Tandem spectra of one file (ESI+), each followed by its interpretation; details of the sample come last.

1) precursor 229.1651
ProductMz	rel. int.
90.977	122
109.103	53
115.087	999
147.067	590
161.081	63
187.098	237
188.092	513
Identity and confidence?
Ion formula C10H21N4O2+; adduct and structure open. This scan alone may not settle the call. Elutes at 9.3 min.

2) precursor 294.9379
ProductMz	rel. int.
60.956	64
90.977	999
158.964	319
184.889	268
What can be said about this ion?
Likely inorganic or metal-containing ion. Elutes at 9.3 min.

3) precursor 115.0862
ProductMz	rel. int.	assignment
56.050	29	C3H6N+ loss of C2H5NO
58.065	208	C3H8N+ loss of C2H3NO
87.092	138	C4H11N2+ loss of CO
115.087	999	C5H11N2O+ (precursor)
Which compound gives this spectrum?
Tentatively 1,3-Dimethyl-2-imidazolidinone, CN1CCN(C)C1=O (C5H10N2O, [M+H]+). Elutes at 9.3 min.
Candidates for C5H10N2O [M+H]+, with the chance of each: 1,3-Dimethyl-2-imidazolidinone, CN1CCN(C)C1=O 0.68; 1-methylpiperazin-2-one, CN1CCNCC1=O 0.07; other 0.25

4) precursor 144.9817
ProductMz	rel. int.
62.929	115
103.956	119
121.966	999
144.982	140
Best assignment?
Likely inorganic or metal-containing ion. Elutes at 9.3 min.

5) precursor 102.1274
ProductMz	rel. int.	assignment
58.065	38	C3H8N+ loss of C3H8
59.061	16
60.045	171
61.048	13
72.081	20	C4H10N+ loss of C2H6
74.096	126	C4H12N+ loss of C2H4
102.128	999	C6H16N+ (precursor)
Best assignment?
Ion formula C6H16N+; adduct and structure open. Elutes at 9.3 min.

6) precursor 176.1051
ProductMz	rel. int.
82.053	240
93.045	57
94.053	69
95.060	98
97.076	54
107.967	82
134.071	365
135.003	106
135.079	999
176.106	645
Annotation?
Fragments with one fitting formula: 134.071 C7H8N3+, 97.076 C5H9N2+. Elutes at 9.4 min.

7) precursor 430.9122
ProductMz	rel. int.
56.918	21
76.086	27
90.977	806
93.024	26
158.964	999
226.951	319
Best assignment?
Likely salt cluster ion: C6H6O12Na7+. Elutes at 9.4 min.

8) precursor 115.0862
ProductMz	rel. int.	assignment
56.050	33	C3H6N+ loss of C2H5NO
58.065	208	C3H8N+ loss of C2H3NO
87.092	144	C4H11N2+ loss of CO
115.087	999	C5H11N2O+ (precursor)
What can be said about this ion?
Ion C5H11N2O+, likely [M+H]+ of C5H10N2O; structure open. Elutes at 9.4 min.
Candidates for C5H10N2O [M+H]+, with the chance of each: 1,3-Dimethyl-2-imidazolidinone, CN1CCN(C)C1=O 0.34; 1-methylpiperazin-2-one, CN1CCNCC1=O 0.07; other 0.59

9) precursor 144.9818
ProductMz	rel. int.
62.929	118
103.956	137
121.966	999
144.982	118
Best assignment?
Likely inorganic or metal-containing ion. Elutes at 9.5 min.

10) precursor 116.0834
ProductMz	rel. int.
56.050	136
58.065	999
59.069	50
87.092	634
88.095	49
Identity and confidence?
Fragments with one fitting formula: 58.065 C3H8N+, 56.050 C3H6N+. Elutes at 9.5 min.

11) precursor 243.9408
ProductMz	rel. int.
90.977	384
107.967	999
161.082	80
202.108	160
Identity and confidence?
Likely inorganic or metal-containing ion. Elutes at 9.5 min.

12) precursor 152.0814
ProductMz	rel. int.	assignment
83.060	299	C4H7N2+ loss of C3H3NO
97.076	350	C5H9N2+ loss of C2HNO
109.076	254	C6H9N2+ loss of HNCO
110.071	999	C5H8N3+ loss of C2H2O
111.055	234	C5H7N2O+ loss of C2H3N
111.079	398
111.092	304
122.072	338	C6H8N3+ loss of CH2O
124.087	256	C6H10N3+ loss of CO
152.082	920	C7H10N3O+ (precursor)
What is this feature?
Ion C7H10N3O+, likely [M+H]+ of C7H9N3O; structure open. Elutes at 9.5 min.

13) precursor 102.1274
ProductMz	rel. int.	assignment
58.065	44	C3H8N+ loss of C3H8
59.061	10
60.045	150
61.048	8
72.081	17	C4H10N+ loss of C2H6
74.096	136	C4H12N+ loss of C2H4
102.128	999	C6H16N+ (precursor)
Which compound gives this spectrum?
Ion formula C6H16N+; adduct and structure open. Elutes at 9.5 min.

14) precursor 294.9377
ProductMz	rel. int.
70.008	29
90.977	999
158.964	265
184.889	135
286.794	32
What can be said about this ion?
Likely inorganic or metal-containing ion. Elutes at 9.6 min.

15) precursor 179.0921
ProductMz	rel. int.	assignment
56.013	273	C2H2NO+ loss of C6H9N3
95.060	132	C5H7N2+ loss of C3H4N2O
96.056	67	C4H6N3+ loss of C4H5NO
97.040	272	C4H5N2O+ loss of C4H6N2
113.964	26
137.069	162
137.082	999	C6H9N4+ loss of C2H2O
138.065	48	C6H8N3O+ loss of C2H3N
155.975	94
179.093	496	C8H11N4O+ (precursor)
What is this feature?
Best ion formula, uncertain: C8H11N4O+. Elutes at 9.6 min.

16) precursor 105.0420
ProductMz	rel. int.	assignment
55.018	92
64.016	999	C2H3NNa+ loss of C2H3N
105.045	114
Best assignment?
Best ion formula, uncertain: C4H6N2Na+. This scan alone may not settle the call. Elutes at 9.6 min.

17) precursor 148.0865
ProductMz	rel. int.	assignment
64.927	137
66.034	187	C4H4N+ loss of C4H6N2
67.029	418	C3H3N2+ loss of C5H7N
105.954	73
106.040	125	C5H4N3+ loss of C3H6
107.060	402	C6H7N2+ loss of C2H3N
108.068	65
123.964	809
124.968	103
148.087	999	C8H10N3+ (precursor)
What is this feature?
Best ion formula, uncertain: C8H10N3+. Elutes at 9.6 min.

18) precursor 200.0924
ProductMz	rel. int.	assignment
66.034	146	C4H4N+ loss of C6H6N4
74.096	159
90.977	999
118.040	398	C6H4N3+ loss of C4H6N2
132.056	135	C7H6N3+ loss of C3H4N2
136.051	137
159.066	864	C8H7N4+ loss of C2H3N
160.074	607	C8H8N4+•
173.083	52	C9H9N4+ loss of HCN
200.093	721	C10H10N5+ (precursor)
Annotation?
Ion formula C10H10N5+; adduct and structure open. Elutes at 9.6 min.

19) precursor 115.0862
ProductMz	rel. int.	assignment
56.050	28	C3H6N+ loss of C2H5NO
58.065	211	C3H8N+ loss of C2H3NO
87.092	135	C4H11N2+ loss of CO
115.087	999	C5H11N2O+ (precursor)
Identity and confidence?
Tentatively 1,3-Dimethyl-2-imidazolidinone, CN1CCN(C)C1=O (C5H10N2O, [M+H]+). Elutes at 9.6 min.
Candidates for C5H10N2O [M+H]+, with the chance of each: 1,3-Dimethyl-2-imidazolidinone, CN1CCN(C)C1=O 0.68; 1-methylpiperazin-2-one, CN1CCNCC1=O 0.07; other 0.25

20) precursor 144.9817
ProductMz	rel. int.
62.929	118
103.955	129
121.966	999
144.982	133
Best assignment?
Likely inorganic or metal-containing ion. Elutes at 9.6 min.

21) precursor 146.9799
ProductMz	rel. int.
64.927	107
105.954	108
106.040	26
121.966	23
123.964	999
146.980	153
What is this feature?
Likely magnesium adduct ion: MgC2H4N2O2Cl+. Elutes at 9.6 min.

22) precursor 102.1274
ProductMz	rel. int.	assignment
58.065	45	C3H8N+ loss of C3H8
59.061	10
60.045	147
61.048	8
72.081	18	C4H10N+ loss of C2H6
74.096	128	C4H12N+ loss of C2H4
102.128	999	C6H16N+ (precursor)
What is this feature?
Ion formula C6H16N+; adduct and structure open. Elutes at 9.6 min.

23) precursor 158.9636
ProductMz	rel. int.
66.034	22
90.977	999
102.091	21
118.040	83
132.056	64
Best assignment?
Not annotated. Elutes at 9.7 min.

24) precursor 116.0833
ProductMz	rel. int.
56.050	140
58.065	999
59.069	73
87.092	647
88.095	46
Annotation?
Fragments with one fitting formula: 58.065 C3H8N+, 56.050 C3H6N+. Elutes at 9.7 min.

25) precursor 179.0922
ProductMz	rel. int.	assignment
56.013	266	C2H2NO+ loss of C6H9N3
95.060	113	C5H7N2+ loss of C3H4N2O
97.040	301	C4H5N2O+ loss of C4H6N2
120.056	64	C6H6N3+ loss of C2H5NO
137.069	220
137.082	999	C6H9N4+ loss of C2H2O
138.103	74
155.975	60
161.082	63	C8H9N4+ loss of H2O
179.093	445	C8H11N4O+ (precursor)
Best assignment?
Best ion formula, uncertain: C8H11N4O+. Elutes at 9.7 min.

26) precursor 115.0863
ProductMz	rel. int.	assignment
56.050	24	C3H6N+ loss of C2H5NO
58.065	193	C3H8N+ loss of C2H3NO
87.092	133	C4H11N2+ loss of CO
115.087	999	C5H11N2O+ (precursor)
Best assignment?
Tentatively 1,3-Dimethyl-2-imidazolidinone, CN1CCN(C)C1=O (C5H10N2O, [M+H]+). Elutes at 9.7 min.
Candidates for C5H10N2O [M+H]+, with the chance of each: 1,3-Dimethyl-2-imidazolidinone, CN1CCN(C)C1=O 0.68; 1-methylpiperazin-2-one, CN1CCNCC1=O 0.07; other 0.25

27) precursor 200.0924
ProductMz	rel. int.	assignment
66.034	37
74.097	135
90.977	999
118.040	295	C6H4N3+ loss of C4H6N2
132.056	44	C7H6N3+ loss of C3H4N2
136.051	127
159.066	743	C8H7N4+ loss of C2H3N
160.074	523	C8H8N4+•
173.082	52	C9H9N4+ loss of HCN
200.093	645	C10H10N5+ (precursor)
What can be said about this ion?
Ion formula C10H10N5+; adduct and structure open. Elutes at 9.7 min.

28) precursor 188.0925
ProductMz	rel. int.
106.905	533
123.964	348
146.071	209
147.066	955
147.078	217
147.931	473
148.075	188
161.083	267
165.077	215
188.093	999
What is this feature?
Best ion formula, uncertain: C9H10N5+. The call may need more than this one scan. Elutes at 9.7 min.

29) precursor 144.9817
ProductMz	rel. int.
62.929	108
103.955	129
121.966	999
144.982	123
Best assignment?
Likely inorganic or metal-containing ion. Elutes at 9.7 min.

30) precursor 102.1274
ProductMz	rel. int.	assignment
58.065	42	C3H8N+ loss of C3H8
59.061	14
60.045	148
61.048	10
72.081	17	C4H10N+ loss of C2H6
74.096	124	C4H12N+ loss of C2H4
102.128	999	C6H16N+ (precursor)
What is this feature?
Ion formula C6H16N+; adduct and structure open. Elutes at 9.7 min.

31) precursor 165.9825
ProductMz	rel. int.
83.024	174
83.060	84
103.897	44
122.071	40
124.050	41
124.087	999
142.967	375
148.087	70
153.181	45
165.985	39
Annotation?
Unknown. Elutes at 9.7 min.

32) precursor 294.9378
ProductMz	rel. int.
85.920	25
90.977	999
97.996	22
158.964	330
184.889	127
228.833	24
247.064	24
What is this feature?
Likely inorganic or metal-containing ion. Elutes at 9.8 min.

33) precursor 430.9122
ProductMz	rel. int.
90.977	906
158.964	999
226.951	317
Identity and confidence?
Likely salt cluster ion: C6H6O12Na7+. Elutes at 9.8 min.

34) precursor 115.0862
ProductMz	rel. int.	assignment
56.050	27	C3H6N+ loss of C2H5NO
58.065	203	C3H8N+ loss of C2H3NO
87.092	139	C4H11N2+ loss of CO
115.086	999	C5H11N2O+ (precursor)
What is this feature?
Tentatively 1,3-Dimethyl-2-imidazolidinone, CN1CCN(C)C1=O (C5H10N2O, [M+H]+). Elutes at 9.8 min.
Candidates for C5H10N2O [M+H]+, with the chance of each: 1,3-Dimethyl-2-imidazolidinone, CN1CCN(C)C1=O 0.68; 1-methylpiperazin-2-one, CN1CCNCC1=O 0.07; other 0.25

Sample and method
Organism: Equus quagga boehmi
Acquired on: Q Exactive
Sample: extract: 50% methanol; method: LC-MS/MS, Q Exactive, DDA; material: feces
Data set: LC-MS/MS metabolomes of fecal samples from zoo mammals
